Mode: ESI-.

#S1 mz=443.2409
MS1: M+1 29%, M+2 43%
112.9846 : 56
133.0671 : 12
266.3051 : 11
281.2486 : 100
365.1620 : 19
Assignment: Candidate ion formulas, none certain: C22H39N2O3S2- (76% of fragment height). It comes off at 9.1 min.

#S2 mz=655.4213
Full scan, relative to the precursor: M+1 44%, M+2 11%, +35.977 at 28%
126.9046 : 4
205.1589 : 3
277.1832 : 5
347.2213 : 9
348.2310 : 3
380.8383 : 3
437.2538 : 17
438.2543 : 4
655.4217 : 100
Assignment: [M-H]- of C39H60O8; a weak lead is CC(C)(C)c1cc(CCC(=O)OCC(CO)(CO)COC(=O)CCc2cc(C(C)(C)C)c(O)c(C(C)(C)C)c2)cc(C(C)(C)C)c1O or something close to it. It comes off at 9.2 min.

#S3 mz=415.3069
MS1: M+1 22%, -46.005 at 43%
129.1288 : 55 <C8H17O->
255.2337 : 100 <C16H31O2- loss of C7H12O4>
Assignment: The ion is C23H43O6-. This scan alone may not settle the call. It comes off at 9.3 min.

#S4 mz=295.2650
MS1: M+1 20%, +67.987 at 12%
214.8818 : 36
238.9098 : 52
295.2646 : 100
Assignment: Ion formula probably C19H35O2-. This scan alone may not settle the call. It comes off at 9.2 min.

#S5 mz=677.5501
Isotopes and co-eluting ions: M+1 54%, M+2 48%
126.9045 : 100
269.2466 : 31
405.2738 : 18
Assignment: Reads as inorganic or metal-containing ion. This scan alone may not settle the call. It comes off at 9.3 min.

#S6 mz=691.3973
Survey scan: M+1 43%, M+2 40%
126.9047 : 16
281.2513 : 11
282.2538 : 9
407.2646 : 16 <C20H39O8->
655.3813 : 10
655.4225 : 100 <C39H59O8- loss of HCl>
656.4246 : 43
691.3988 : 38 <C39H60ClO8- precursor>
Assignment: C39H60ClO8-; most likely C39H60O8 as [M+Cl]-. No structure assigned. Likely class: Benzene and substituted derivatives. This ion alone may not settle the call. It comes off at 9.2 min.

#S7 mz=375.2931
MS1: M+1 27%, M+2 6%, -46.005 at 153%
281.2480 : 100 <C18H33O2- loss of C3H10OS>
291.0908 : 22
Assignment: Ion formula probably C21H43O3S-. This ion alone may not settle the call. It comes off at 9.2 min.

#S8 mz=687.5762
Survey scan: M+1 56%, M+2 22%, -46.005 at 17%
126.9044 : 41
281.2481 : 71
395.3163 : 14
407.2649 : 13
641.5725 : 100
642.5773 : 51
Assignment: Reads as inorganic or metal-containing ion. It comes off at 9.2 min.

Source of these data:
Organism: Asparagopsis taxiformis
Instrument: Bruker timsTOF
Sample metadata: time: Fall; material: gametophyte thalli; sampling year: 2021; fractiontype: F'; site: Shikmona; month: 10
Study: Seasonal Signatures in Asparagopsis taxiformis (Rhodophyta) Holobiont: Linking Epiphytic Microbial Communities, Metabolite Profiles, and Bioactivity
